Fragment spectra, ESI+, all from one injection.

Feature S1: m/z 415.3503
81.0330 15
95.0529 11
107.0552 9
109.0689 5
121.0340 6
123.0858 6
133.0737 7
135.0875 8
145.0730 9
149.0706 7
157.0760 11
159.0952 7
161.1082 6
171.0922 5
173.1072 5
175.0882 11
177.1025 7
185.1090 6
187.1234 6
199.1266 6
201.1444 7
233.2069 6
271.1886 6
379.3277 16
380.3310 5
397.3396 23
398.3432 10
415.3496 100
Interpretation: Mass differences fit H2O to 397.3396, 2 H2O to 379.3277. Small ions: 173.1072 C11H13N2+, 171.0922 C11H11N2+, 157.0760 C10H9N2+. Formula: undetermined. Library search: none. RT = 8.7 min

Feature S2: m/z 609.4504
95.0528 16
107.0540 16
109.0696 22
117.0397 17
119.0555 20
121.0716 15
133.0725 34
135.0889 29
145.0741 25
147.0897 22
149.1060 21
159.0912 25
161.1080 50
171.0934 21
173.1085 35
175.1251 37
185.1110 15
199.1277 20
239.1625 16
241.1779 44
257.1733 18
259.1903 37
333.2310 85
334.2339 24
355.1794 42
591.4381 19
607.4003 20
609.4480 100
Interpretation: Mass differences fit H2O to 591.4381. Formula: undetermined. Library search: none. RT = 8.7 min

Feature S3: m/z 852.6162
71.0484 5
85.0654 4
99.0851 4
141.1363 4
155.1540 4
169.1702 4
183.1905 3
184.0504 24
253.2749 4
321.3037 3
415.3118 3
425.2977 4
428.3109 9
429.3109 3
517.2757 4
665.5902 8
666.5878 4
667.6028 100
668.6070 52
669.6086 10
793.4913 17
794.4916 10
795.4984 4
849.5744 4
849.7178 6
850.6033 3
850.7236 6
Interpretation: Ion formula probably C48H87NO9P+. (p = 0.52). RT = 8.7 min.
Fragment ions: m/z 71.0484 C4H7O+; m/z 667.6028 C45H79O3+ (C3H8NO6P lost)

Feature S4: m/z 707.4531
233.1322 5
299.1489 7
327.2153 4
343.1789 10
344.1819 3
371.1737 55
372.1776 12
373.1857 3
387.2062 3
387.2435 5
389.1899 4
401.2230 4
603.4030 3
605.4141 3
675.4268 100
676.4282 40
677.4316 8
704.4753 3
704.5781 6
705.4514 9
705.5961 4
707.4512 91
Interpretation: Ion formula probably C41H64NaO8+. This scan alone may not settle the call. RT = 8.7 min

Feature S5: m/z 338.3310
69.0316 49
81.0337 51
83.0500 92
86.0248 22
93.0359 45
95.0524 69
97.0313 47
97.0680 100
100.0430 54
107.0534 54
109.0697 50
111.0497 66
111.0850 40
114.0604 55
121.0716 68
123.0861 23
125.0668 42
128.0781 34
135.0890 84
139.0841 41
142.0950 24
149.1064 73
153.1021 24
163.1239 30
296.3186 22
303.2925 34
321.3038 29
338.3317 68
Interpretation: Mass differences fit NH3 to 321.3038, H2O + NH3 to 303.2925, C2H2O to 296.3186. Small ions: 81.0337 C5H5O+. Formula: undetermined. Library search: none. RT = 8.8 min

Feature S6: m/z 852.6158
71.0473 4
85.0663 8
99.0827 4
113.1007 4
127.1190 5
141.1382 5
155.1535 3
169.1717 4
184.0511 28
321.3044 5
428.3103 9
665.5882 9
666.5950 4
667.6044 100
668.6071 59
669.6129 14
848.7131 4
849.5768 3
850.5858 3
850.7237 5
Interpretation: Ion formula probably C48H87NO9P+. (p = 0.52). RT = 8.8 min.
Fragment ions: m/z 184.0511 C12H8O2+•; m/z 665.5882 C45H77O3+ (C3H10NO6P lost); m/z 666.5950 C41H81NO3P+ (C7H6O6 lost); m/z 667.6044 C45H79O3+ (C3H8NO6P lost)

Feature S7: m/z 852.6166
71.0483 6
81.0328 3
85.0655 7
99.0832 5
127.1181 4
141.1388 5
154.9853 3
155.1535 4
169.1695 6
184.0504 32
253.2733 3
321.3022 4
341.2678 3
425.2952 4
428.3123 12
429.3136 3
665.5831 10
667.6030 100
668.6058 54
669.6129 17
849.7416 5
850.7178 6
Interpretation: Ion formula probably C48H87NO9P+. (p = 0.52). RT = 8.8 min.
Fragment ions: m/z 71.0483 C4H7O+; m/z 85.0655 C5H9O+; m/z 428.3123 C20H47NO6P+; m/z 665.5831 C38H82O6P+ (C10H5NO3 lost); m/z 667.6030 C45H79O3+ (C3H8NO6P lost)

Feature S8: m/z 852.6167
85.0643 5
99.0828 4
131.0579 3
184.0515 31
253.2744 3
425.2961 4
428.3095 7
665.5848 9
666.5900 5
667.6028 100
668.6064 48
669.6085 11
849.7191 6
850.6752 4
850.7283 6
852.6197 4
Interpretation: Ion formula probably C48H87NO9P+. (p = 0.52). RT = 8.9 min.
Fragment ions: m/z 85.0643 C5H9O+; m/z 667.6028 C45H79O3+ (C3H8NO6P lost); m/z 852.6197 C48H87NO9P+ precursor

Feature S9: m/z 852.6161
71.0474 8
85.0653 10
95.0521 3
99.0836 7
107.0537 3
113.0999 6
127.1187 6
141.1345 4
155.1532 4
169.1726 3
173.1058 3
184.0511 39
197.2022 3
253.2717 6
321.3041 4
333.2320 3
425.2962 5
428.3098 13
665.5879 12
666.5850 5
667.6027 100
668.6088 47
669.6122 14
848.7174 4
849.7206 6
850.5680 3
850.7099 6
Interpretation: Ion formula probably C48H87NO9P+. (p = 0.52). RT = 8.9 min.
Fragment ions: m/z 85.0653 C5H9O+; m/z 184.0511 C12H8O2+•; m/z 665.5879 C45H77O3+ (C3H10NO6P lost); m/z 667.6027 C45H79O3+ (C3H8NO6P lost)

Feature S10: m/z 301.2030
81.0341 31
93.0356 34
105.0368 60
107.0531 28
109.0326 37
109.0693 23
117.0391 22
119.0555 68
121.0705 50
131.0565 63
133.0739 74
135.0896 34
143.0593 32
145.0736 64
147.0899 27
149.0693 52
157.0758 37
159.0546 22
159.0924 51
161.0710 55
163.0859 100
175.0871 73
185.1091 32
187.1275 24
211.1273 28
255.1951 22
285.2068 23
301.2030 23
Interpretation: Small ions: 157.0758 C10H9N2+, 81.0341 C5H5O+. Formula: undetermined. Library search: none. RT = 8.9 min

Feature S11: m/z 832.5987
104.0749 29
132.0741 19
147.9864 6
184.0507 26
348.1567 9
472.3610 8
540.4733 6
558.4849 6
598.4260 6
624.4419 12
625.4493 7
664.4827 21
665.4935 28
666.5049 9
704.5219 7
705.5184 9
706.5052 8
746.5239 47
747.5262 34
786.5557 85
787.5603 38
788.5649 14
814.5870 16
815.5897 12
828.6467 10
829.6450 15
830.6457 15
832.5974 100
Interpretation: Mass differences fit H2O to 814.5870, C2H6O to 786.5557. Formula: undetermined. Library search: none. RT = 9.0 min

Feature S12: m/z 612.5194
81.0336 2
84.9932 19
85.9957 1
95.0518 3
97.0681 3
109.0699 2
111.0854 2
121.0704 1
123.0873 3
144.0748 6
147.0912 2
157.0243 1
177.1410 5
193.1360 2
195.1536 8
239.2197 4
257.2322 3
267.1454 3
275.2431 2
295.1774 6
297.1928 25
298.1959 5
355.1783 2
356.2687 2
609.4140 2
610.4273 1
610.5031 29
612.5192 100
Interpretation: Small ions: 81.0336 C5H5O+. Formula: undetermined. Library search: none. RT = 9.0 min

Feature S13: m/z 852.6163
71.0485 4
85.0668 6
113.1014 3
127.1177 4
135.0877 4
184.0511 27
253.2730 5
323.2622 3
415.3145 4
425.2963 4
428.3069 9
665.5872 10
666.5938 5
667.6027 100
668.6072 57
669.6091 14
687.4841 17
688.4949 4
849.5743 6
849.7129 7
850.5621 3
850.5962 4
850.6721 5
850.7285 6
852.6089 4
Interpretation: Ion formula probably C48H87NO9P+. (p = 0.52). RT = 9.1 min.
Fragment ions: m/z 184.0511 C12H8O2+•; m/z 665.5872 C45H77O3+ (C3H10NO6P lost); m/z 666.5938 C41H81NO3P+ (C7H6O6 lost); m/z 667.6027 C45H79O3+ (C3H8NO6P lost); m/z 852.6089 C48H87NO9P+ precursor

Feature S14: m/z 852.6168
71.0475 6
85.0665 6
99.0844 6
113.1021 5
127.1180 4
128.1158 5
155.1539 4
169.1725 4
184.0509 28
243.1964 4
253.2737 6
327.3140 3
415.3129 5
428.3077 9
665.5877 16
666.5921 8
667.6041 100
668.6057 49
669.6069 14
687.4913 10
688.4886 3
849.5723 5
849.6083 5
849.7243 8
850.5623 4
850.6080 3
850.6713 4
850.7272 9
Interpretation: Ion formula probably C48H87NO9P+. (p = 0.52). RT = 9.2 min.
Fragment ions: m/z 665.5877 C45H77O3+ (C3H10NO6P lost); m/z 667.6041 C45H79O3+ (C3H8NO6P lost)

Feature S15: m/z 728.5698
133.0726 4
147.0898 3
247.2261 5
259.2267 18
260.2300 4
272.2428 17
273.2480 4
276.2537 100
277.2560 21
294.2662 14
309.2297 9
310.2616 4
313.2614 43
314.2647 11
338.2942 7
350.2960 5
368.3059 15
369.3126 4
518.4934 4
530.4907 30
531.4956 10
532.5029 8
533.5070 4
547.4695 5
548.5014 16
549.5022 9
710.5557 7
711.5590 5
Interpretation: Likely the lipid HexCer 35:2;O3 (C41H77NO9, [M+H]+). (p = 0.79). RT = 9.2 min.
Fragment ions: m/z 247.2261 C14H31O3+; m/z 259.2267 C15H31O3+; m/z 276.2537 C15H34NO3+; m/z 518.4934 C34H64NO2+; m/z 549.5022 C39H65O+ (C2H13NO8 lost); m/z 710.5557 C41H76NO8+ (H2O lost)

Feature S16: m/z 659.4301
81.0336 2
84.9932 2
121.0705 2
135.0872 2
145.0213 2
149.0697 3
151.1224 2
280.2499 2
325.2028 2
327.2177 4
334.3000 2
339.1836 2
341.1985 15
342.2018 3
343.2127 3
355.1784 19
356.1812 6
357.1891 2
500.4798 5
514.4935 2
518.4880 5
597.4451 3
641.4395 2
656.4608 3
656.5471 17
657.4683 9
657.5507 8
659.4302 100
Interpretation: Small ions: 151.1224 C9H15N2+, 81.0336 C5H5O+. Formula: undetermined. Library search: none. RT = 9.3 min

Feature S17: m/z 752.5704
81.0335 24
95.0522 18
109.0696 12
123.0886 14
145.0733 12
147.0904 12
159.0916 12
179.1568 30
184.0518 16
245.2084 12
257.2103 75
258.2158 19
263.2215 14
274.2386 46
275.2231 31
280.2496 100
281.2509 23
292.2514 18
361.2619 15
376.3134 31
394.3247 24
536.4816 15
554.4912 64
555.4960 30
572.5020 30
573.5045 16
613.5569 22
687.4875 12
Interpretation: Ion formula probably C43H78NO9+. Another ion of the same compound would help confirm this. (p = 0.56). RT = 9.4 min.
Fragment ions: m/z 81.0335 C5H5O+; m/z 184.0518 C12H8O2+•; m/z 257.2103 C15H29O3+; m/z 263.2215 C14H31O4+; m/z 274.2386 C15H32NO3+; m/z 361.2619 C22H35NO3+•; m/z 376.3134 C28H40+•; m/z 572.5020 C37H66NO3+ (C6H12O6 lost); m/z 573.5045 C41H65O+ (C2H13NO8 lost); m/z 613.5569 C41H73O3+ (C2H5NO6 lost)

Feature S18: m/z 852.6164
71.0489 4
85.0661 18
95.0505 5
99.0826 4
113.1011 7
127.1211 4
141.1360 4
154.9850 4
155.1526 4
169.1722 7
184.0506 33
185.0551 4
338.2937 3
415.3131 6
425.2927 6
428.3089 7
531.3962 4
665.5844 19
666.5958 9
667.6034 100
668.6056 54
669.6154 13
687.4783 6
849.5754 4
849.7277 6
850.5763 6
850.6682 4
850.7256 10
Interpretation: Ion formula probably C48H87NO9P+. (p = 0.52). RT = 9.4 min.
Fragment ions: m/z 71.0489 C4H7O+; m/z 531.3962 C33H56O3P+; m/z 666.5958 C41H81NO3P+ (C7H6O6 lost); m/z 667.6034 C45H79O3+ (C3H8NO6P lost)

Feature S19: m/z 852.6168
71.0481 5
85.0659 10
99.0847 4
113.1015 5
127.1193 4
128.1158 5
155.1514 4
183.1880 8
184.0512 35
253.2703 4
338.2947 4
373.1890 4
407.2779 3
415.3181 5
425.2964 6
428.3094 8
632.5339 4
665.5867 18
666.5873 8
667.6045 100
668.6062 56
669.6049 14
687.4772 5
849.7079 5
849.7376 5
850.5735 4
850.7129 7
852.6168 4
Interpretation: Ion formula probably C48H87NO9P+. (p = 0.52). RT = 9.4 min.
Fragment ions: m/z 667.6045 C45H79O3+ (C3H8NO6P lost); m/z 852.6168 C48H87NO9P+ precursor

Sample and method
Sample origin: Sarcophyton glaucum
Acquired on: maXis
Preparation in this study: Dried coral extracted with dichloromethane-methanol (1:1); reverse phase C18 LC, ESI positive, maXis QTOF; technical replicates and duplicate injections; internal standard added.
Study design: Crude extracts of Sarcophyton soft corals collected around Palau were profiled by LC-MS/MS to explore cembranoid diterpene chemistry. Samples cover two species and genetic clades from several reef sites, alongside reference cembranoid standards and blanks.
Sample metadata: method: C18 reverse phase, ESI positive, maXis; setting: Neco Channel; latitude and longitude as deposited: 7.21 N, 134.38 E; strain: S. glaucum clade D; extract: dichloromethane-methanol (1:1); material: soft coral crude extract
Study: Sarcophyton coral samples from Palau
Repository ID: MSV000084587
